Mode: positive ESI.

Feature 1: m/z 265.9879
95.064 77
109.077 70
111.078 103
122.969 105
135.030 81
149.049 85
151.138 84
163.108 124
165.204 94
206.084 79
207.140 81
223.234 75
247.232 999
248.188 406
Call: Likely inorganic or metal-containing ion. This scan alone may not settle the call. Estimated probability 0.78. Retention time: 76.1 min.

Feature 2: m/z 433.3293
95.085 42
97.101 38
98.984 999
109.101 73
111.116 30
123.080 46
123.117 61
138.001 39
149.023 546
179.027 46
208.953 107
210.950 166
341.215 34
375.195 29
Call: Best ion formula, uncertain: C27H45O4+. Retention time: 76.2 min.

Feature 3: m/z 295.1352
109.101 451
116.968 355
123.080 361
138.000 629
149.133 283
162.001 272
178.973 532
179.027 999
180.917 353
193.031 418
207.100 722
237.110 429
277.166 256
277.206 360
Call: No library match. No confident formula. Low-mass fragments fit 149.133 C11H17+, 123.080 C8H11O+, 109.101 C8H13+. Retention time: 76.5 min.

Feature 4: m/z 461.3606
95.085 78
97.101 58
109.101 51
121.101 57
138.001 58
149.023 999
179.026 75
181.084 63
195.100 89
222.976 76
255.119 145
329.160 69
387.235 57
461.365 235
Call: Best ion formula, uncertain: C29H49O4+. Estimated probability 0.72. Retention time: 76.9 min.
Peak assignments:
- 95.085 = C7H11+
- 97.101 = C7H13+
- 109.101 = C8H13+
- 121.101 = C9H13+
- 149.023 = C8H5O3+
- 461.365 = precursor
Possible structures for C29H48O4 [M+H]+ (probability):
- 1-O-decyl 2-O-undecyl benzene-1,2-dicarboxylate, CCCCCCCCCCCOC(=O)c1ccccc1C(=O)OCCCCCCCCCC: 0.11
- 2-henicosoxycarbonylbenzoic acid, CCCCCCCCCCCCCCCCCCCCCOC(=O)c1ccccc1C(=O)O: 0.04
- not listed: 0.85

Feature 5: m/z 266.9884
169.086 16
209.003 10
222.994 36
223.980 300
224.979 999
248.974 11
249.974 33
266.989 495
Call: Likely inorganic or metal-containing ion. Estimated probability 0.80. Retention time: 77.0 min.

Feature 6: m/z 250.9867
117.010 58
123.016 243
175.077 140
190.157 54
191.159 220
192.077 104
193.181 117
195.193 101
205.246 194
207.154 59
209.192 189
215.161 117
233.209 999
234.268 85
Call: Likely inorganic or metal-containing ion. This scan alone may not settle the call. Estimated probability 0.78. Retention time: 77.1 min.

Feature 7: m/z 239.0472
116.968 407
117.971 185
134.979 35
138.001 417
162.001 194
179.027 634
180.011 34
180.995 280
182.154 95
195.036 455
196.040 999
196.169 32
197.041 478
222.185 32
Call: Likely inorganic or metal-containing ion. This scan alone may not settle the call. Estimated probability 0.78. Retention time: 77.1 min.

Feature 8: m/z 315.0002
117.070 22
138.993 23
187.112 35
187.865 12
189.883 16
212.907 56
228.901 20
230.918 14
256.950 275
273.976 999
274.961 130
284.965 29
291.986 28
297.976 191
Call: Likely inorganic or metal-containing ion. Estimated probability 0.80. Retention time: 77.2 min.

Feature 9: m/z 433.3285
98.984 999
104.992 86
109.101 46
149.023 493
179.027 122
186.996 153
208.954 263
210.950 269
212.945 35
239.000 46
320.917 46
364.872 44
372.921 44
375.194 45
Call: Best ion formula, uncertain: C27H45O4+. This scan alone may not settle the call. Retention time: 77.3 min.

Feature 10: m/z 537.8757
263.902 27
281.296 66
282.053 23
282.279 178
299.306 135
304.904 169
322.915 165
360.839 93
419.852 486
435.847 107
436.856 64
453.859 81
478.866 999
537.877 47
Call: Likely inorganic or metal-containing ion. Estimated probability 0.80. Retention time: 77.3 min.

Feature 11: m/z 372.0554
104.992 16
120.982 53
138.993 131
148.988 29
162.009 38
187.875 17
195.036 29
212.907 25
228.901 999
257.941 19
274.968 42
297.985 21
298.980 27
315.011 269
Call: Likely inorganic or metal-containing ion. This scan alone may not settle the call. Estimated probability 0.78. Retention time: 77.3 min.

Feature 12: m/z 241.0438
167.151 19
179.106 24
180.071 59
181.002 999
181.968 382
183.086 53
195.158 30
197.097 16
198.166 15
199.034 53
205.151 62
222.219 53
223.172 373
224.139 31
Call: Likely inorganic or metal-containing ion. This scan alone may not settle the call. Estimated probability 0.78. Retention time: 77.8 min.

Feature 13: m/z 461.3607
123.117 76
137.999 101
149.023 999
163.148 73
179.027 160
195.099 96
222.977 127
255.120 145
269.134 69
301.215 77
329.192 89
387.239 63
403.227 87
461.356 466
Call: Best ion formula, uncertain: C29H49O4+. Estimated probability 0.72. Retention time: 78.0 min.
Peak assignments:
- 123.117 = C9H15+
- 149.023 = C8H5O3+
- 163.148 = C12H19+
- 301.215 = C20H29O2+ (C9H20O2 lost)
Possible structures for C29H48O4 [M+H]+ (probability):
- 1-O-decyl 2-O-undecyl benzene-1,2-dicarboxylate, CCCCCCCCCCCOC(=O)c1ccccc1C(=O)OCCCCCCCCCC: 0.11
- 2-henicosoxycarbonylbenzoic acid, CCCCCCCCCCCCCCCCCCCCCOC(=O)c1ccccc1C(=O)O: 0.04
- not listed: 0.85

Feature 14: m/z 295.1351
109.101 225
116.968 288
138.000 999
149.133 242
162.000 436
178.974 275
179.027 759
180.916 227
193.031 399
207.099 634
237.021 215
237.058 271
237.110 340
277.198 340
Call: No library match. No confident formula. Low-mass fragments fit 149.133 C11H17+, 109.101 C8H13+. Retention time: 78.0 min.

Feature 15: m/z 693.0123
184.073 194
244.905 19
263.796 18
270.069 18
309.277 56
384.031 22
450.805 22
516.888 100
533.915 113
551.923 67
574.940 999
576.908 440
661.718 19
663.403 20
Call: Likely inorganic or metal-containing ion. Estimated probability 0.80. Retention time: 78.1 min.

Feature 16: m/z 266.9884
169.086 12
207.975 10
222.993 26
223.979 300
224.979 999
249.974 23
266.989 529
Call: Likely inorganic or metal-containing ion. Estimated probability 0.80. Retention time: 78.1 min.

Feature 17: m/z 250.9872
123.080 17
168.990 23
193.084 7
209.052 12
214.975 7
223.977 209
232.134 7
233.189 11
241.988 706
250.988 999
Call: Likely inorganic or metal-containing ion. Estimated probability 0.80. Retention time: 78.2 min.

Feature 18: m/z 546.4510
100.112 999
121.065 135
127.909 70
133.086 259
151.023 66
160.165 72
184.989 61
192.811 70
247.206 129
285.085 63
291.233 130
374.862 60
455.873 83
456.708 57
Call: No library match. Formula candidates: C34H60NO4+, score 0.49. Low-mass fragments fit 133.086 C6H13O3+, 100.112 C6H14N+. Retention time: 78.3 min.

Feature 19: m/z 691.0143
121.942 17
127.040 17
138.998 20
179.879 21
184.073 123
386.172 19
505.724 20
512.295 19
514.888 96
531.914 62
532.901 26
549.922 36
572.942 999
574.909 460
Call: Likely inorganic or metal-containing ion. Estimated probability 0.80. Retention time: 78.3 min.

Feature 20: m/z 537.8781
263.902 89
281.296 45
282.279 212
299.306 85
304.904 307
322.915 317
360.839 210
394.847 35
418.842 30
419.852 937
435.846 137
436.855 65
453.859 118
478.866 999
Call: Likely inorganic or metal-containing ion. Estimated probability 0.80. Retention time: 78.4 min.

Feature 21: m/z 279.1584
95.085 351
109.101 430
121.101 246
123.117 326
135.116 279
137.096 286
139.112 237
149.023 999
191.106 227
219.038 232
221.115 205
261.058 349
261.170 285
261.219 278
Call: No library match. Formula candidates: C16H23O4+, score 0.42. Low-mass fragments fit 139.112 C9H15O+, 137.096 C9H13O+, 135.116 C10H15+, 123.117 C9H15+, 121.101 C9H13+, 109.101 C8H13+, 95.085 C7H11+. Retention time: 78.4 min.

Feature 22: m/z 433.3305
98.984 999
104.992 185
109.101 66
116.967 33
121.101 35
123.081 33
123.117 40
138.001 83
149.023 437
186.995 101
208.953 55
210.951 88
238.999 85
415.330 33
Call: Best ion formula, uncertain: C27H45O4+. This scan alone may not settle the call. Much of the strong signal is not assigned to this ion. Retention time: 78.7 min.

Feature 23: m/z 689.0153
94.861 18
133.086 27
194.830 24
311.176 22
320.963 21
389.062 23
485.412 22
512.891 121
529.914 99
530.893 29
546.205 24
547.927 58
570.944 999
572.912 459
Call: Likely inorganic or metal-containing ion. Estimated probability 0.80. Retention time: 78.8 min.

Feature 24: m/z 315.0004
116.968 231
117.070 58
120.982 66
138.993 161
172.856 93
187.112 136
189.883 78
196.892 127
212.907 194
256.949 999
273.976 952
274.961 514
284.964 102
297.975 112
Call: Likely inorganic or metal-containing ion. Estimated probability 0.80. Retention time: 78.9 min.

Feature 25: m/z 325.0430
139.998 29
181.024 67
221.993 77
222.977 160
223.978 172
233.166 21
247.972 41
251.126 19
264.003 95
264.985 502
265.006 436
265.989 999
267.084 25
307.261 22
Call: Reads as calcium adduct ion (CaC16H15NO2S+). Estimated probability 0.63. Retention time: 79.0 min.

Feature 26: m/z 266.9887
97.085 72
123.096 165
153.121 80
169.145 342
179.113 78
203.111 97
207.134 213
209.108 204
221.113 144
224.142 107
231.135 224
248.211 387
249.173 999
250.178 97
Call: Likely inorganic or metal-containing ion. This scan alone may not settle the call. Estimated probability 0.78. Retention time: 79.3 min.

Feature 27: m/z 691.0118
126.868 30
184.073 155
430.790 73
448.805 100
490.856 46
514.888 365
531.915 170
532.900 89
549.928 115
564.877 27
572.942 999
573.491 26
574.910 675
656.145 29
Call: Likely inorganic or metal-containing ion. Estimated probability 0.80. Retention time: 79.4 min.

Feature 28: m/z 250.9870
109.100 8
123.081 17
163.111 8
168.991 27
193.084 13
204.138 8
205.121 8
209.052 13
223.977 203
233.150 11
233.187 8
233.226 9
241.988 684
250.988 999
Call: Likely inorganic or metal-containing ion. Estimated probability 0.80. Retention time: 79.4 min.

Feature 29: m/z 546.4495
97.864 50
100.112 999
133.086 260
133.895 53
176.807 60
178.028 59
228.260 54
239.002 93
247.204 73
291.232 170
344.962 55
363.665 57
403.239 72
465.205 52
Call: Best ion formula, uncertain: C34H60NO4+. This scan alone may not settle the call. Estimated probability 0.79. Retention time: 79.4 min.
Peak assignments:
- 100.112 = C6H14N+
- 291.232 = C19H31O2+

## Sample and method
Sample origin: Homo sapiens
Mass spectrometer: LTQ Orbitrap Velos
Run details: treatment: MERS-CoV delta35 mutant infection; material: Calu-3 2B4 cells; time: 18 hours; method: lipidomics, positive mode
Dataset: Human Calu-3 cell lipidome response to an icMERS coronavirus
